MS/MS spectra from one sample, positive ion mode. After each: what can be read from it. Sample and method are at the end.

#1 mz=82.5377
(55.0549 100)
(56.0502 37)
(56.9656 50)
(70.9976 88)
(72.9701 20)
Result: No formula scored well. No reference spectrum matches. RT = 274 s

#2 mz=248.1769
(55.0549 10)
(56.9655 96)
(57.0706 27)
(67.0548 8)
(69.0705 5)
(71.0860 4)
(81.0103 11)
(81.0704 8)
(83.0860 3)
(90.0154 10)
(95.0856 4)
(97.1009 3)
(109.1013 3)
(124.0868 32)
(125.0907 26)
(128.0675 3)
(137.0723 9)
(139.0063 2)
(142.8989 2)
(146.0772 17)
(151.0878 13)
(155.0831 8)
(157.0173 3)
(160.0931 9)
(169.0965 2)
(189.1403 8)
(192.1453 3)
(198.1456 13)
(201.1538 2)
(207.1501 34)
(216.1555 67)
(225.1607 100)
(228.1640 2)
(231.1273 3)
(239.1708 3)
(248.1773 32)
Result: Small ions: 124.0868 C6H10N3+, 81.0704 C6H9+, 67.0548 C5H7+, 57.0706 C4H9+, 55.0549 C4H7+. No formula scored well. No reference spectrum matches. RT = 405 s

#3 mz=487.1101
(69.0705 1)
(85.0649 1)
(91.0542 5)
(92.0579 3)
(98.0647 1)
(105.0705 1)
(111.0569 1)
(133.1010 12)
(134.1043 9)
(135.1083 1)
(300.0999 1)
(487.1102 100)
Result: Small ions: 133.1010 C10H13+, 105.0705 C8H9+, 91.0542 C7H7+, 85.0649 C5H9O+, 69.0705 C5H9+. No formula scored well. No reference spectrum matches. RT = 458 s

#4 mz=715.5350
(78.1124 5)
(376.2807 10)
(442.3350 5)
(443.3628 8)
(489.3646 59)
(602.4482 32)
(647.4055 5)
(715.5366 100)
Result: Ion formula probably C39H72N4NaO6+. RT = 552 s.
Annotated peaks: 376.2807: C18H38N3O5+; 715.5366: C39H72N4NaO6+ precursor

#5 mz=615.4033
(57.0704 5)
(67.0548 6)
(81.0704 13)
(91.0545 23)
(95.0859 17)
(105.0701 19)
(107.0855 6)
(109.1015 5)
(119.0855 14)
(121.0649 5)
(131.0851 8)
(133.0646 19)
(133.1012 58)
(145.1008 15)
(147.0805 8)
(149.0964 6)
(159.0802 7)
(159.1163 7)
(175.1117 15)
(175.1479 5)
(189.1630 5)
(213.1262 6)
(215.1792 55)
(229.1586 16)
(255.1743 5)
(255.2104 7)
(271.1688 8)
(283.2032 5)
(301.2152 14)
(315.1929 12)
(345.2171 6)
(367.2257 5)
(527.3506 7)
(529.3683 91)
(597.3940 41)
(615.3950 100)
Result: Losses from the precursor: H2O to 597.3940. Candidate ion formulas, none certain: C32H59N2O7S+, score 0.79; C38H56NaO5+, score 0.20. Top candidate: [M+H]+ of C32H58N2O7S. Under C32H59N2O7S+: assigned ions: 597.3940 C32H57N2O6S+, 529.3683 C28H53N2O5S+, 527.3506 C28H51N2O5S+, 367.2257 C16H35N2O5S+, 315.1929 C15H27N2O5+, 283.2032 C15H27N2O3+, 271.1688 C18H23O2+, 255.2104 C19H27+, 255.1743 C18H23O+, 229.1586 C16H21O+, 215.1792 C16H23+, 175.1479 C13H19+, 175.1117 C12H15O+, 159.1163 C12H15+, 159.0802 C11H11O+, 149.0964 C10H13O+, 147.0805 C10H11O+, 145.1008 C11H13+, 133.1012 C10H13+, 133.0646 C9H9O+, 131.0851 C10H11+, 121.0649 C8H9O+, 119.0855 C9H11+, 109.1015 C8H13+, 107.0855 C8H11+, 105.0701 C8H9+, 95.0859 C7H11+, 91.0545 C7H7+, 81.0704 C6H9+, 67.0548 C5H7+, 57.0704 C4H9+. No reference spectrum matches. RT = 572 s

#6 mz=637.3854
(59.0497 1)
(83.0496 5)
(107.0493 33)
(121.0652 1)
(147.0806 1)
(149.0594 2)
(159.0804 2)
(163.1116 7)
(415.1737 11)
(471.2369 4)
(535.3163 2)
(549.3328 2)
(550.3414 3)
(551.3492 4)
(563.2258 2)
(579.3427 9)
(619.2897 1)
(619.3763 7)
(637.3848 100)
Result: Losses from the precursor: H2O to 619.3763. Small ions: 107.0493 C7H7O+, 83.0496 C5H7O+. No formula scored well. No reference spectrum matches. RT = 574 s

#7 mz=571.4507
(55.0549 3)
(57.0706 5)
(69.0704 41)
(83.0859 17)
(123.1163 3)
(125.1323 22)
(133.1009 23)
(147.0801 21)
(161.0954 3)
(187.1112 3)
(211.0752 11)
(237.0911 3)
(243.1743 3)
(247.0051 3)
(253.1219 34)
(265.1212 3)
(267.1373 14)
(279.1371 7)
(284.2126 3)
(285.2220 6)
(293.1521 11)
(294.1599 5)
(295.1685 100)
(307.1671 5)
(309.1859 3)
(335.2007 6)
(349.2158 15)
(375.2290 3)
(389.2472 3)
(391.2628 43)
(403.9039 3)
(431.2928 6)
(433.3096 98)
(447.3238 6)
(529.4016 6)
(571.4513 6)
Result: The ion is C40H59O2+. RT = 649 s.
Annotated peaks: 57.0706: C4H9+; 69.0704: C5H9+; 83.0859: C6H11+; 125.1323: C9H17+; 133.1009: C10H13+; 147.0801: C10H11O+; 211.0752: C14H11O2+; 253.1219: C17H17O2+; 267.1373: C18H19O2+; 285.2220: C20H29O+; 335.2007: C23H27O2+; 349.2158: C24H29O2+; 391.2628: C27H35O2+; 433.3096: C30H41O2+; 571.4513: C40H59O2+ precursor

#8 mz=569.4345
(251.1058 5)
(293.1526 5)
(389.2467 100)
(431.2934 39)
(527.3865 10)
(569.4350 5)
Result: Likely formula C40H56O2 ([M+H]+, ion C40H57O2+). Class: Prenol lipids. RT = 693 s.
Annotated peaks: 389.2467: C27H33O2+; 569.4350: C40H57O2+ precursor
Structure candidates for C40H56O2 [M+H]+, most likely first: CC(C)c1c(O)c(-c2cc3c(c(C(C)C)c2O)CCC2C(C)(C)CCCC32C)cc2c1C=CC1C(C)(C)CCCC21C (in silico): 0.10; CC(C)C1=CC23CCC4C(C)(C)CCCC4(C)C2CC1CC31C(=O)Oc2cc3c(cc21)CCC1C(C)(C)CCCC31C: 0.07; none of these: 0.83

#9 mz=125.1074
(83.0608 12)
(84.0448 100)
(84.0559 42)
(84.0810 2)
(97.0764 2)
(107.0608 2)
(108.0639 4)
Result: The ion is C7H13N2+. Another ion of the same compound would help confirm this. RT = 722 s

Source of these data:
MS platform: Q Exactive Plus
Setting: city: Oak Ridge
Material: backyard soil
Method: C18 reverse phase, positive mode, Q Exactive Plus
State: TN
Extract: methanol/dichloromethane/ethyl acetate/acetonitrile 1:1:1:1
Dataset: Universtiy of Oklahoma USA soils 2019
Repository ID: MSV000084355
